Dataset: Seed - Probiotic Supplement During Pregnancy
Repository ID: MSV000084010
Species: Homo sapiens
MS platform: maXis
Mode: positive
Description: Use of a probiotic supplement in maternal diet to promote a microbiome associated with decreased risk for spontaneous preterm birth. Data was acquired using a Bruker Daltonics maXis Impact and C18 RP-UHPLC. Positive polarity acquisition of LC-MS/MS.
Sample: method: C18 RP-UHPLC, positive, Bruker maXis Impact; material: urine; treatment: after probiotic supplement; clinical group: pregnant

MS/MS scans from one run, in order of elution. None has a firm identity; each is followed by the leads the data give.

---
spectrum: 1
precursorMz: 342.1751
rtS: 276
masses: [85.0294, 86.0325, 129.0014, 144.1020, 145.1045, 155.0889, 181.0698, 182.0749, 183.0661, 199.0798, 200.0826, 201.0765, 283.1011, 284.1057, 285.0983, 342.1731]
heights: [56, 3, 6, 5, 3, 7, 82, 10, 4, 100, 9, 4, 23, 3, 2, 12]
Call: Mass differences fit C3H9N to 283.1011. Ranked ion formulas (unconfirmed): C17H28NO4S+ 0.67. If right, neutral C17H27NO4S, [M+H]+. If C17H28NO4S+: main product ions: 283.1011 C14H19O4S+, 199.0798 C10H15O2S+, 183.0661 C9H11O4+, 181.0698 C10H13OS+, 155.0889 C9H15S+, 144.1020 C7H14NO2+, 129.0014 C5H5O2S+, 85.0294 C4H5O2+.

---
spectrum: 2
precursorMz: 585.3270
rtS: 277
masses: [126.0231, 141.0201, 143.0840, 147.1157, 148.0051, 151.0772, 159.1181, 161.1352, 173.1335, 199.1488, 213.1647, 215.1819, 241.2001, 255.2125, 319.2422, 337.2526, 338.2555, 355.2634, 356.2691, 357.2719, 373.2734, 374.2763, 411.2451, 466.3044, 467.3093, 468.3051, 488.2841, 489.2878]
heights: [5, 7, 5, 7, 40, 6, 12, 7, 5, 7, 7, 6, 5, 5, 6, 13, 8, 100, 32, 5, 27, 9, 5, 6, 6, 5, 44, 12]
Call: Tentatively Cholic acid glucuronide, CC(CCC(=O)O)C1CCC2C3C(O)CC4CC(OC5OC(C(=O)O)C(O)C(O)C5O)CCC4(C)C3CC(O)C12C or a related isomer (C30H48O11, [M+H]+).
Peak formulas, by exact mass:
- m/z 355.2634 C24H35O2+
- m/z 319.2422 C24H31+
- m/z 255.2125 C19H27+
- m/z 215.1819 C16H23+
- m/z 213.1647 C16H21+
- m/z 199.1488 C15H19+
- m/z 173.1335 C13H17+
- m/z 161.1352 C12H17+
- m/z 159.1181 C12H15+
- m/z 151.0772 C9H11O2+
- m/z 141.0201 C6H5O4+
Possible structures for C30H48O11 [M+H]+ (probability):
- Cholic acid glucuronide, CC(CCC(=O)O)C1CCC2C3C(O)CC4CC(OC5OC(C(=O)O)C(O)C(O)C5O)CCC4(C)C3CC(O)C12C, p=0.17
- hyocholoyl-24-O-(beta-glucuronate), CC(CCC(=O)OC1OC(C(=O)O)C(O)C(O)C1O)C1CCC2C3C(O)C(O)C4CC(O)CCC4(C)C3CCC12C, p=0.04
- other, p=0.79

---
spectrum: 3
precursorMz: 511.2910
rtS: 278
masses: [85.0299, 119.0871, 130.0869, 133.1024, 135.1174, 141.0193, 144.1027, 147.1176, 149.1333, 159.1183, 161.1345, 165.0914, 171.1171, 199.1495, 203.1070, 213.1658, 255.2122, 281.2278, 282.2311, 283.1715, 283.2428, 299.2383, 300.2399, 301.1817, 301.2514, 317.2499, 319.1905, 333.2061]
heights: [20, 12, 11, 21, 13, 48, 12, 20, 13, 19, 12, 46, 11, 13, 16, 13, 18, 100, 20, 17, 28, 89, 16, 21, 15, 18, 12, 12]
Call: Tentative composition C27H43O9+.
Peak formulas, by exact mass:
- m/z 333.2061 C20H29O4+ (loss of C7H14O5)
- m/z 319.1905 C19H27O4+ (loss of C8H16O5)
- m/z 317.2499 C21H33O2+ (loss of C6H10O7)
- m/z 301.1817 C19H25O3+
- m/z 299.2383 C21H31O+
- m/z 283.2428 C21H31+
- m/z 281.2278 C21H29+
- m/z 255.2122 C19H27+
- m/z 213.1658 C16H21+
- m/z 203.1070 C13H15O2+
- m/z 199.1495 C15H19+
- m/z 171.1171 C13H15+
- m/z 165.0914 C10H13O2+
- m/z 161.1345 C12H17+
- m/z 159.1183 C12H15+
- m/z 149.1333 C11H17+
- m/z 147.1176 C11H15+
- m/z 141.0193 C6H5O4+
- m/z 135.1174 C10H15+
- m/z 133.1024 C10H13+
- m/z 119.0871 C9H11+
- m/z 85.0299 C4H5O2+

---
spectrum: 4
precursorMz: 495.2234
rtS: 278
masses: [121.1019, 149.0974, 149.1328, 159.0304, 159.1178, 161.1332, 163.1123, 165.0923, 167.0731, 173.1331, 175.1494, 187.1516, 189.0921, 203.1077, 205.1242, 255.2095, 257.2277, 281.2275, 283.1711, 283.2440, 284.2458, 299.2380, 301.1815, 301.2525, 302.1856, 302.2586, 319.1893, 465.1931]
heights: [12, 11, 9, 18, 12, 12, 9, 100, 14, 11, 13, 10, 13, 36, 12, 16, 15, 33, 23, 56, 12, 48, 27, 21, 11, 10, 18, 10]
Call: Tentative composition C25H35O10+. A better scan would help confirm this.
Peak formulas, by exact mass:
- m/z 301.1815 C19H25O3+ (loss of C6H10O7)
- m/z 299.2380 C21H31O+ (loss of C4H4O9)
- m/z 283.2440 C21H31+
- m/z 283.1711 C19H23O2+
- m/z 281.2275 C21H29+
- m/z 257.2277 C19H29+
- m/z 205.1242 C13H17O2+
- m/z 203.1077 C13H15O2+
- m/z 189.0921 C12H13O2+
- m/z 175.1494 C13H19+
- m/z 173.1331 C13H17+
- m/z 167.0731 C9H11O3+
- m/z 165.0923 C10H13O2+
- m/z 163.1123 C11H15O+
- m/z 161.1332 C12H17+
- m/z 159.1178 C12H15+
- m/z 159.0304 C6H7O5+
- m/z 149.1328 C11H17+
- m/z 149.0974 C10H13O+
- m/z 121.1019 C9H13+

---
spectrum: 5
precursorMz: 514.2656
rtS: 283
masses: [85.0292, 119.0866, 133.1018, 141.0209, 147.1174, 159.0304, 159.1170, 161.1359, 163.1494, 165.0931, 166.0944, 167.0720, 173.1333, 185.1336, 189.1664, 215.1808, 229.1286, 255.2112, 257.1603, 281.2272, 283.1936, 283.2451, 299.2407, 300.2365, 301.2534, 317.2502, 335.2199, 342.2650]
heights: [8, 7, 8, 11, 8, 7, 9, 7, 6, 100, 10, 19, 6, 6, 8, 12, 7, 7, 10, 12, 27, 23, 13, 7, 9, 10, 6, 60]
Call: Composition C25H40NO10+; not identified further. A better scan would help confirm this.
Peak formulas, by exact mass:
- m/z 342.2650 C19H36NO4+ (loss of C6H4O6)
- m/z 317.2502 C21H33O2+ (loss of C4H7NO8)
- m/z 301.2534 C21H33O+
- m/z 300.2365 C20H30NO+
- m/z 299.2407 C21H31O+
- m/z 283.2451 C21H31+
- m/z 283.1936 C16H27O4+
- m/z 281.2272 C21H29+
- m/z 255.2112 C19H27+
- m/z 215.1808 C16H23+
- m/z 189.1664 C14H21+
- m/z 185.1336 C14H17+
- m/z 173.1333 C13H17+
- m/z 167.0720 C9H11O3+
- m/z 165.0931 C10H13O2+
- m/z 163.1494 C12H19+
- m/z 159.1170 C12H15+
- m/z 159.0304 C6H7O5+
- m/z 147.1174 C11H15+
- m/z 133.1018 C10H13+
- m/z 119.0866 C9H11+
- m/z 85.0292 C4H5O2+

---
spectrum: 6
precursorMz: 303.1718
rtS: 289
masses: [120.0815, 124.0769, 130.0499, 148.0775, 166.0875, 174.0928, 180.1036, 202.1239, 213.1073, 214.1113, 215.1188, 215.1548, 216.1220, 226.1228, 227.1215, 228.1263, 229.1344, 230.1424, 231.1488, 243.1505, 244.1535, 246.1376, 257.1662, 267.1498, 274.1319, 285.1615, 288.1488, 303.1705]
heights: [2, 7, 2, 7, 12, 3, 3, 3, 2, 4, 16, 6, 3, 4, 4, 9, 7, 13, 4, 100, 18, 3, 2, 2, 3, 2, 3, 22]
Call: Tentatively CCC1=C(C)C(=O)NC1=Cc1[nH]c(C)c(CCC(=O)O)c1C or a related isomer (C17H22N2O3, [M+H]+). Class: Tetrapyrroles and derivatives.
Peak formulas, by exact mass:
- m/z 303.1705 C17H23N2O3+ precursor
- m/z 243.1505 C15H19N2O+ (loss of C2H4O2)
- m/z 229.1344 C14H17N2O+ (loss of C3H6O2)
- m/z 226.1228 C15H16NO+ (loss of C2H7NO2)
- m/z 215.1548 C14H19N2+ (loss of C3H4O3)
- m/z 215.1188 C13H15N2O+ (loss of C4H8O2)
- m/z 166.0875 C9H12NO2+ (loss of C8H11NO)
- m/z 148.0775 C9H10NO+ (loss of C8H13NO2)
- m/z 124.0769 C7H10NO+ (loss of C10H13NO2)
Possible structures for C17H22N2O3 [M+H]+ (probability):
- CCC1=C(C)C(=O)NC1=Cc1[nH]c(C)c(CCC(=O)O)c1C, p=0.20
- CCC1=C(CC)C(=Cc2[nH]cc(CCC(=O)O)c2C)NC1=O, p=0.04
- CCC1=C(C)C(=O)NC1=Cc1cc(C)c(CCCC(=O)O)[nH]1, p=0.03
- other, p=0.73

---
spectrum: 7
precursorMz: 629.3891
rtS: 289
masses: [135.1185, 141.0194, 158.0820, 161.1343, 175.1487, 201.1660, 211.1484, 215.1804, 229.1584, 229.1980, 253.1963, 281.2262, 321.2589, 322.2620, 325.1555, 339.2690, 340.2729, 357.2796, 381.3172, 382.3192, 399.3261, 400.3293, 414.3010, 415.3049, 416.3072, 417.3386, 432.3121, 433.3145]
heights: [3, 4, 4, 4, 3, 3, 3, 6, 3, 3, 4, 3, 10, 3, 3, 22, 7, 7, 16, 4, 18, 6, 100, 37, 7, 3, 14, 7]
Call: C33H57O11+; most likely C33H56O11 as [M+H]+. No structure assigned. Class: Steroids and steroid derivatives. A better scan would help confirm this.
Peak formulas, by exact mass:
- m/z 433.3145 C30H41O2+ (loss of C3H16O9)
- m/z 399.3261 C27H43O2+
- m/z 357.2796 C24H37O2+
- m/z 339.2690 C24H35O+
- m/z 321.2589 C24H33+
- m/z 253.1963 C19H25+
- m/z 215.1804 C16H23+

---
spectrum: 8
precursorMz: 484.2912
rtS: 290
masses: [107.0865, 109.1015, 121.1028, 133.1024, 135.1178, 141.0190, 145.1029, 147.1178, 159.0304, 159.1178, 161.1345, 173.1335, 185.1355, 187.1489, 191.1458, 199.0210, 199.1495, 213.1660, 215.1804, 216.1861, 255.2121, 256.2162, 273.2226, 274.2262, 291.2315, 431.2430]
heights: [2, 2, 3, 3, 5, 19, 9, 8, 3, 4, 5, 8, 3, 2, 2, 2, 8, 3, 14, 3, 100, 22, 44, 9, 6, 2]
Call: Likely Androsterone glucuronide, CC12CCC3C(CCC4CC(OC5OC(C(=O)O)C(O)C(O)C5O)CCC43C)C1CCC2=O or a close isomer (C25H38O8, [M+NH4]+). Class: Steroids and steroid derivatives.
Peak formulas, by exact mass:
- m/z 273.2226 C19H29O+
- m/z 255.2121 C19H27+
- m/z 215.1804 C16H23+
- m/z 199.1495 C15H19+
- m/z 173.1335 C13H17+
- m/z 161.1345 C12H17+
- m/z 159.1178 C12H15+
- m/z 147.1178 C11H15+
- m/z 145.1029 C11H13+
- m/z 141.0190 C6H5O4+
- m/z 135.1178 C10H15+
Possible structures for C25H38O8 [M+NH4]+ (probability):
- Androsterone glucuronide, CC12CCC3C(CCC4CC(OC5OC(C(=O)O)C(O)C(O)C5O)CCC43C)C1CCC2=O, p=0.75
- 5alpha-dihydrotestosterone 17-O-(beta-glucuronate), CC12CCC(=O)CC1CCC1C2CCC2(C)C(OC3OC(C(=O)O)C(O)C(O)C3O)CCC12, p=0.05
- other, p=0.20

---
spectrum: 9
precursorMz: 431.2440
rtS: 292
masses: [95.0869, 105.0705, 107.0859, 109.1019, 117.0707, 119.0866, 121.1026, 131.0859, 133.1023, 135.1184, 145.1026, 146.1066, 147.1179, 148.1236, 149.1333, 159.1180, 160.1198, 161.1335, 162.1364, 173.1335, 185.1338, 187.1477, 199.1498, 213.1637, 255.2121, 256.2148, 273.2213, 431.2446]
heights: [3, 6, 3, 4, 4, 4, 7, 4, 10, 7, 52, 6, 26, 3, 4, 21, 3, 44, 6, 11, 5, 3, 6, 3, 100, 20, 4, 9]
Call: Likely Androsterone glucuronide, CC12CCC3C(CCC4CC(OC5OC(C(=O)O)C(O)C(O)C5O)CCC43C)C1CCC2=O or a close isomer (C25H38O8, [M+H-2H2O]+). Class: Steroids and steroid derivatives.
Peak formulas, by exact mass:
- m/z 431.2446 C25H35O6+ precursor
- m/z 255.2121 C19H27+ (loss of C6H8O6)
- m/z 199.1498 C15H19+
- m/z 185.1338 C14H17+
- m/z 173.1335 C13H17+
- m/z 161.1335 C12H17+
- m/z 159.1180 C12H15+
- m/z 147.1179 C11H15+
- m/z 145.1026 C11H13+
- m/z 135.1184 C10H15+
- m/z 133.1023 C10H13+
- m/z 121.1026 C9H13+
- m/z 119.0866 C9H11+
- m/z 109.1019 C8H13+
- m/z 105.0705 C8H9+
Possible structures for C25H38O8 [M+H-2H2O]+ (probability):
- Androsterone glucuronide, CC12CCC3C(CCC4CC(OC5OC(C(=O)O)C(O)C(O)C5O)CCC43C)C1CCC2=O, p=0.82
- 5alpha-dihydrotestosterone 17-O-(beta-glucuronate), CC12CCC(=O)CC1CCC1C2CCC2(C)C(OC3OC(C(=O)O)C(O)C(O)C3O)CCC12, p=0.06
- other, p=0.12

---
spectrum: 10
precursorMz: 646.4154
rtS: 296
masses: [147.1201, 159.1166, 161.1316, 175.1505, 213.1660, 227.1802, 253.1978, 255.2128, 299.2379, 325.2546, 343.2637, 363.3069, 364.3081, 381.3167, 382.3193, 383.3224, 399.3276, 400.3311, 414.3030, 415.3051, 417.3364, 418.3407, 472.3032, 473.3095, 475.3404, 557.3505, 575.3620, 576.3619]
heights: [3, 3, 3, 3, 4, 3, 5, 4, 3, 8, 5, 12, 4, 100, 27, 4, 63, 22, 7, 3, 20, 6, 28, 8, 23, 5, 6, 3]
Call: C33H60NO11+; most likely C33H56O11 as [M+NH4]+. No structure assigned.

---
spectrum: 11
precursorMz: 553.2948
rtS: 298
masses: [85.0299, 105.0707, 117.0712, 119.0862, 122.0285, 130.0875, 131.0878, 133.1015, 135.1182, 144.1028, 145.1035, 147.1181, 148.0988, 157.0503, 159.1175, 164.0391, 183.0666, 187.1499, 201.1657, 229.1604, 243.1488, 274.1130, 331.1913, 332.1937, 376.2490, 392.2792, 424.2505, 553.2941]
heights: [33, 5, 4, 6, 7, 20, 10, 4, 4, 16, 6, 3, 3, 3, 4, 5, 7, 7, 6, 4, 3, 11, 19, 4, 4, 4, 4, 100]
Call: Mass differences fit C5H7NO3 to 424.2505. Small ions: 147.1181 C11H15+, 135.1182 C10H15+, 131.0878 C10H11+, 117.0712 C9H9+, 105.0707 C8H9+, 85.0299 C4H5O2+.

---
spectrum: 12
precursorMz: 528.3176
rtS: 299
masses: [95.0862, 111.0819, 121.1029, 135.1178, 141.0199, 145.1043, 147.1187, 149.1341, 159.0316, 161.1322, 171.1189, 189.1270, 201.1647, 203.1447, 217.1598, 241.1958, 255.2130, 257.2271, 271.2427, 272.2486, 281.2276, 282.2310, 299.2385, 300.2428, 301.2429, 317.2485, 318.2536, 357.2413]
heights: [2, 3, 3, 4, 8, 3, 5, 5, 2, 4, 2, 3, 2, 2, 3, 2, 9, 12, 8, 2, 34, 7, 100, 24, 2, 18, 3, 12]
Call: Tentatively 17alpha-hydroxypregnanolone glucuronide, CC(=O)C1(O)CCC2C3CCC4CC(OC5OC(C(=O)O)C(O)C(O)C5O)CCC4(C)C3CCC21C or a related isomer (C27H42O9, [M+NH4]+). Class: Steroids and steroid derivatives.
Peak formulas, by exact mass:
- m/z 317.2485 C21H33O2+
- m/z 299.2385 C21H31O+
- m/z 281.2276 C21H29+
- m/z 271.2427 C20H31+
- m/z 257.2271 C19H29+
- m/z 255.2130 C19H27+
- m/z 149.1341 C11H17+
- m/z 147.1187 C11H15+
- m/z 141.0199 C6H5O4+
Possible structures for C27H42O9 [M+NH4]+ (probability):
- 17alpha-hydroxypregnanolone glucuronide, CC(=O)C1(O)CCC2C3CCC4CC(OC5OC(C(=O)O)C(O)C(O)C5O)CCC4(C)C3CCC21C, p=0.41
- CC12CCC(OC3OC(C(=O)O)C(O)C(O)C3O)CC1CCC1C2CCC2(C)C(C(=O)CO)CCC12, p=0.03
- CC12CCC(O)CC1CCC1C2CCC2(C)C(C(=O)COC3OC(C(=O)O)C(O)C(O)C3O)CCC12, p=0.03
- other, p=0.53

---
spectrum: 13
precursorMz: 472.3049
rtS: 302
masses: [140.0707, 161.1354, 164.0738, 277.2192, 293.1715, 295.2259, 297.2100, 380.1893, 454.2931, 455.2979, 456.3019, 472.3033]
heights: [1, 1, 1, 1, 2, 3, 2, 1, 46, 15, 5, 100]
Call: Tentative composition C26H43NNaO5+.
Peak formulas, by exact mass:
- m/z 472.3033 C26H43NNaO5+ precursor
- m/z 454.2931 C26H41NNaO4+ (loss of H2O)
- m/z 295.2259 C16H32NaO3+ (loss of C10H11NO2)
Possible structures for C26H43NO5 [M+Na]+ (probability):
- glycodeoxycholic acid, CC(CCC(=O)NCC(=O)O)C1CCC2C3CCC4CC(O)CCC4(C)C3CC(O)C12C, p=0.30
- other, p=0.70

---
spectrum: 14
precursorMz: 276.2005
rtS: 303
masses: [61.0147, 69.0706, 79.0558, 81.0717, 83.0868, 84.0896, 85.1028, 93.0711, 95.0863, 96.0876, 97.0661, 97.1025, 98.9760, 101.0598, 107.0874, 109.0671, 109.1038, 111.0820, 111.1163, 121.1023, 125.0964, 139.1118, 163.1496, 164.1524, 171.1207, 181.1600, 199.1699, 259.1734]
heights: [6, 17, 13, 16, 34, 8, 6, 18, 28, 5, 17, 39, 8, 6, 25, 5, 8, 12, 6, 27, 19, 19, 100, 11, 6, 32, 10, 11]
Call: Mass differences fit NH3 to 259.1734. Ranked ion formulas (unconfirmed): C14H30NO2S+ 0.83. If right, neutral C14H29NO2S, [M+H]+. If C14H30NO2S+: assigned ions: 259.1734 C14H27O2S+, 199.1699 C12H23O2+, 181.1600 C12H21O+, 171.1207 C10H19S+, 163.1496 C12H19+, 139.1118 C9H15O+, 125.0964 C8H13O+, 121.1023 C9H13+, 111.0820 C7H11O+, 107.0874 C8H11+, 101.0598 C5H9O2+, 97.1025 C7H13+, 97.0661 C6H9O+, 95.0863 C7H11+, 93.0711 C7H9+, 85.1028 C6H13+, 83.0868 C6H11+, 81.0717 C6H9+, 79.0558 C6H7+, 69.0706 C5H9+.

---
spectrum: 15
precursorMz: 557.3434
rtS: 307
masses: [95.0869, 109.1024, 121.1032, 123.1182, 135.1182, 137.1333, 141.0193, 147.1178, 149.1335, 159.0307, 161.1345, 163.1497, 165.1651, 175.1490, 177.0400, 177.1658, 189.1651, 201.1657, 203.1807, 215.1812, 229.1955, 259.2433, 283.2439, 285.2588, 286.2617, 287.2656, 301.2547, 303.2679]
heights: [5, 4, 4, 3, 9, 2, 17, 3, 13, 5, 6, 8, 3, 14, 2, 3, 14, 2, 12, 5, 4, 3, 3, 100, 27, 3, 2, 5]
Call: C28H49N2O9+; most likely C28H45NO9 as [M+NH4]+. No structure assigned. Class: Steroids and steroid derivatives.
Peak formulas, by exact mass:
- m/z 303.2679 C16H35N2O3+
- m/z 285.2588 C21H33+
- m/z 229.1955 C17H25+
- m/z 215.1812 C16H23+
- m/z 203.1807 C15H23+
- m/z 189.1651 C14H21+
- m/z 175.1490 C13H19+
- m/z 163.1497 C12H19+
- m/z 161.1345 C12H17+
- m/z 159.0307 C6H7O5+
- m/z 149.1335 C11H17+
- m/z 141.0193 C6H5O4+
- m/z 135.1182 C10H15+
- m/z 109.1024 C8H13+
- m/z 95.0869 C7H11+
Possible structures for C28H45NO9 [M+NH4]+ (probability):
- CC(OC1OC(C(=O)O)C(O)C(O)C1O)C1CCC2C3CCC4CC(OC(N)=O)CCC4(C)C3CCC12C (in silico), p=0.07
- CC(OC(N)=O)C1CCC2C3CCC4CC(OC5OC(C(=O)O)C(O)C(O)C5O)CCC4(C)C3CCC12C (in silico), p=0.03
- other, p=0.90

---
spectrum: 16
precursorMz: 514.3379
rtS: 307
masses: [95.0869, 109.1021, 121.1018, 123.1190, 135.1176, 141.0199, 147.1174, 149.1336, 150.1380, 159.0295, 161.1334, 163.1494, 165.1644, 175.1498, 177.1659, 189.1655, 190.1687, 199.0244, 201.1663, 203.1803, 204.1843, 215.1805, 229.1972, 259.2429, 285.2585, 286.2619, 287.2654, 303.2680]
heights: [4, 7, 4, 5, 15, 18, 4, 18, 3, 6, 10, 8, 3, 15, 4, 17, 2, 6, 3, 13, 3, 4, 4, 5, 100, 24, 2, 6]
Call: Tentatively Pregnanediol glucuronide, CC(O)C1CCC2C3CCC4CC(OC5OC(C(=O)O)C(O)C(O)C5O)CCC4(C)C3CCC12C or a related isomer (C27H44O8, [M+NH4]+). Class: Steroids and steroid derivatives.
Peak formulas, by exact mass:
- m/z 285.2585 C21H33+
- m/z 259.2429 C19H31+
- m/z 229.1972 C17H25+
- m/z 215.1805 C16H23+
- m/z 203.1803 C15H23+
- m/z 199.0244 C8H7O6+
- m/z 189.1655 C14H21+
- m/z 177.1659 C13H21+
- m/z 175.1498 C13H19+
- m/z 163.1494 C12H19+
- m/z 161.1334 C12H17+
- m/z 159.0295 C6H7O5+
- m/z 149.1336 C11H17+
- m/z 147.1174 C11H15+
- m/z 141.0199 C6H5O4+
- m/z 135.1176 C10H15+
- m/z 123.1190 C9H15+
- m/z 109.1021 C8H13+
Possible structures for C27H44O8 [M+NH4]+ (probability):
- Pregnanediol glucuronide, CC(O)C1CCC2C3CCC4CC(OC5OC(C(=O)O)C(O)C(O)C5O)CCC4(C)C3CCC12C, p=0.57
- CC(O)C1CCC2C3CCC4CC(OC5C(O)OC(C(=O)O)C(O)C5O)CCC4(C)C3CCC12C, p=0.04
- CC1CC2CC(OC3OC(C(=O)O)C(O)C(O)C3O)CCC2(C)C2CCC3(C)C(CCC3(C)O)C12, p=0.03
- CC(OC1OC(C(=O)O)C(O)C(O)C1O)C1CCC2C3CCC4CC(O)CCC4(C)C3CCC12C (in silico), p=0.03
- other, p=0.33

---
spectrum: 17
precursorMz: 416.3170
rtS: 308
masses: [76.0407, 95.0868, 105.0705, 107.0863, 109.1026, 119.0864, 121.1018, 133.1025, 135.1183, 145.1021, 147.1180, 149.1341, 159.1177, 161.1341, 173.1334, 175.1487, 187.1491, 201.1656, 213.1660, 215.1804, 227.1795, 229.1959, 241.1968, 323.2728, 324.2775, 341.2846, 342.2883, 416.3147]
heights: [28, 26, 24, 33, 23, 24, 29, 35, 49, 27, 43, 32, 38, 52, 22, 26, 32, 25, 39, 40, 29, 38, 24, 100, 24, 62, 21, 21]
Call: Composition C26H42NO3+; not identified further. Class: Steroids and steroid derivatives.
Peak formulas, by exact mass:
- m/z 416.3147 C26H42NO3+ precursor
- m/z 341.2846 C24H37O+ (loss of C2H5NO2)
- m/z 241.1968 C18H25+ (loss of C8H17NO3)
- m/z 229.1959 C17H25+ (loss of C9H17NO3)
- m/z 227.1795 C17H23+ (loss of C9H19NO3)
- m/z 215.1804 C16H23+
- m/z 213.1660 C16H21+
- m/z 201.1656 C15H21+
- m/z 187.1491 C14H19+
- m/z 175.1487 C13H19+
- m/z 173.1334 C13H17+
- m/z 161.1341 C12H17+
- m/z 159.1177 C12H15+
- m/z 149.1341 C11H17+
- m/z 147.1180 C11H15+
- m/z 145.1021 C11H13+
- m/z 135.1183 C10H15+
- m/z 133.1025 C10H13+
- m/z 121.1018 C9H13+
- m/z 119.0864 C9H11+
- m/z 109.1026 C8H13+
- m/z 107.0863 C8H11+
- m/z 105.0705 C8H9+
- m/z 95.0868 C7H11+
- m/z 76.0407 C2H6NO2+

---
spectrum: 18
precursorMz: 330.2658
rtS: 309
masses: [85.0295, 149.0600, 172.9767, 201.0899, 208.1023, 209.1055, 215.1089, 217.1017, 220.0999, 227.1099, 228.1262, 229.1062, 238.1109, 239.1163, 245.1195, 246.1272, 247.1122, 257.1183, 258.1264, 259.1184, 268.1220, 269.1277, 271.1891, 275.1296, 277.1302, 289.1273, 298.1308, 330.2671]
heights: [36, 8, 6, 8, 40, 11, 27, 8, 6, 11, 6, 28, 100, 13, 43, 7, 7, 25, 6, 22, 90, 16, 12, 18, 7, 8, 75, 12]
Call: Composition C18H36NO4+; not identified further. Much of the strong signal is not assigned to this ion.

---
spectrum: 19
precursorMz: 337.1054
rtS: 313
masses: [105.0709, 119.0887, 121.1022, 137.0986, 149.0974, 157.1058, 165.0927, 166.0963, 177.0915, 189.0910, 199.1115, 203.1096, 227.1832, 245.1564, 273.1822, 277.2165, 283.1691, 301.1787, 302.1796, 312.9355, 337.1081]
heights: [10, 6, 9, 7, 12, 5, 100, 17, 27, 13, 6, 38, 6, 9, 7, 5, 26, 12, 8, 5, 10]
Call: Tentative composition C18H18NaO5+. This ion alone may not settle the call.
Peak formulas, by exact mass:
- m/z 337.1081 C18H18NaO5+ precursor
- m/z 203.1096 C13H15O2+ (loss of C5H3NaO3)
- m/z 165.0927 C10H13O2+ (loss of C8H5NaO3)
- m/z 149.0974 C10H13O+ (loss of C8H5NaO4)
- m/z 137.0986 C9H13O+
- m/z 121.1022 C9H13+
- m/z 105.0709 C8H9+
